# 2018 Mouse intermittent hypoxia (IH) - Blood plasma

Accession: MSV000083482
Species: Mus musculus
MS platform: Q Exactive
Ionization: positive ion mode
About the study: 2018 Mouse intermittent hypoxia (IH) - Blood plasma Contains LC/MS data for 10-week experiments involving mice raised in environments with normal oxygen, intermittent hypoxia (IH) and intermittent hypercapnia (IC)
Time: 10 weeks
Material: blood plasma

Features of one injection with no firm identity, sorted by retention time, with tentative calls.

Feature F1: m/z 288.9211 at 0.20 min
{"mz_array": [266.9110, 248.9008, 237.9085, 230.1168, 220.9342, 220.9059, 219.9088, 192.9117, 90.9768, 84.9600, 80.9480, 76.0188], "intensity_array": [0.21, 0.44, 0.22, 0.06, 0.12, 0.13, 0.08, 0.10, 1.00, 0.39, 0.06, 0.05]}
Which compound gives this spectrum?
Likely inorganic or metal-containing ion. Confidence 0.80.

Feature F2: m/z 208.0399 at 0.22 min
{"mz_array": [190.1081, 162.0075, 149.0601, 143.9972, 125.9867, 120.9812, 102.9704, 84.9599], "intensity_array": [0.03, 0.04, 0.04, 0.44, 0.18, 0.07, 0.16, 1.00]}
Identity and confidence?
Likely calcium adduct ion: CaC7H10N3O2+. Confidence 0.80.

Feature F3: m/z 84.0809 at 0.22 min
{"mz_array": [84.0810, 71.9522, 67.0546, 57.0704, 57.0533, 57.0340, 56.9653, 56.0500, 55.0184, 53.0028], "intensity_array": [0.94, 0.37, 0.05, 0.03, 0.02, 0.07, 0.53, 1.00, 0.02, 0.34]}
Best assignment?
The ion is C5H10N+.

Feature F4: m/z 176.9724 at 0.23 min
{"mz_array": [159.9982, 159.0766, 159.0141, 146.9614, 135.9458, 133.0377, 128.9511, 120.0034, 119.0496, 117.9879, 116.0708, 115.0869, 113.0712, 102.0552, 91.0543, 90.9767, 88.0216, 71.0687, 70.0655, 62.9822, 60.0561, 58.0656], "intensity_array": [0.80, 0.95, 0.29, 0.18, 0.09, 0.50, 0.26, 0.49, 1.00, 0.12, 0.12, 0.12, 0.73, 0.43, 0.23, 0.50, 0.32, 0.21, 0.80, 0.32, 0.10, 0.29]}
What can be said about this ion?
Losses from the precursor: CH2O to 146.9614. No formula scored well. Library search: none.

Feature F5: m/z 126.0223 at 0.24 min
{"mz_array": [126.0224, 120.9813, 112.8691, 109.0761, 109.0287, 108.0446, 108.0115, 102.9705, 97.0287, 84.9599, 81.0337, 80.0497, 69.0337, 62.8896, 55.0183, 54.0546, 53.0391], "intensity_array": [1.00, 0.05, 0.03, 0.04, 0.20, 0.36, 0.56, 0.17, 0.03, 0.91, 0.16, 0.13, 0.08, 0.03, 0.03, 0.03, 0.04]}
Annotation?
The ion is C2H8NO3S+. Some main peaks are unassigned, so the spectrum may be mixed.

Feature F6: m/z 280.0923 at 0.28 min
{"mz_array": [280.0923, 244.8708, 234.9818, 222.0221, 221.0188, 212.9739, 186.9126, 169.9861, 164.9303, 164.9209, 164.0295, 162.0503, 135.0034, 105.1106, 104.9926, 104.1072, 96.9220, 90.9767, 86.0966, 82.9451, 80.9481], "intensity_array": [0.43, 0.01, 0.03, 0.06, 1.00, 0.02, 0.02, 0.04, 0.17, 0.04, 0.01, 0.01, 0.01, 0.05, 0.02, 0.77, 0.05, 0.03, 0.15, 0.10, 0.03], "ann": ["precursor", "", "", "", "C5H11NaO6P+ from *CCOP(=O)([O-])OCC(O)CO", "", "", "", "", "", "", "", "", "", "", "C5H14NO+ choline", "", "", "C5H12N+", "", ""]}
Which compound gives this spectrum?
[M+Na]+ of C8H20NO6P, probably Glycero-3-phosphocholine, C[N+](C)(C)CCOP(=O)([O-])OCC(O)CO. A better scan would help confirm this. Confidence 0.80.
Chance of each structure for C8H20NO6P [M+Na]+: Glycero-3-phosphocholine, C[N+](C)(C)CCOP(=O)([O-])OCC(O)CO: 0.80; beta-glycerylphosphocholine, C[N+](C)(C)CCOP(=O)([O-])OC(CO)CO: 0.03; not listed: 0.17

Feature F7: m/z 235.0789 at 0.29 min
{"mz_array": [235.0791, 217.0683, 204.0566, 203.0534, 194.0231, 177.0615, 177.0252, 176.0410, 166.9167, 143.0320, 135.0034, 134.0193, 132.9877, 120.0036, 103.0132, 98.9190, 96.9219, 90.9767, 87.9771, 82.9451, 80.9481, 62.9821], "intensity_array": [1.00, 0.01, 0.05, 0.71, 0.02, 0.01, 0.04, 0.02, 0.01, 0.07, 0.03, 0.02, 0.08, 0.01, 0.01, 0.29, 0.01, 0.01, 0.02, 0.01, 0.02, 0.01], "ann": ["precursor", "", "", "C6H12NaO6+ (loss of CH4O)", "", "", "", "", "", "C4H8NaO4+ (loss of C3H8O3)", "", "", "", "", "", "", "", "", "", "", "", ""]}
What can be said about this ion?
Ion C7H16NaO7+, likely [M+Na]+ of C7H16O7; structure open. Confidence 0.86.
Chance of each structure for C7H16O7 [M+Na]+: 1-methoxyhexane-1,2,3,4,5,6-hexol, COC(O)C(O)C(O)C(O)C(O)CO: 0.10; COC(O)(CO)C(O)C(O)C(O)CO (in silico): 0.03; not listed: 0.87

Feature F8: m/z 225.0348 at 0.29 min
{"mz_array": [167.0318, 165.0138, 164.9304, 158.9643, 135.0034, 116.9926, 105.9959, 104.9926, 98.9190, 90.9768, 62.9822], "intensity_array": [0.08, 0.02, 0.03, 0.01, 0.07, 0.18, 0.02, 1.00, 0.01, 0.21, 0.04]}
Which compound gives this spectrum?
Tentative formulas, best first: C7H14O4PS+ 0.36. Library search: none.
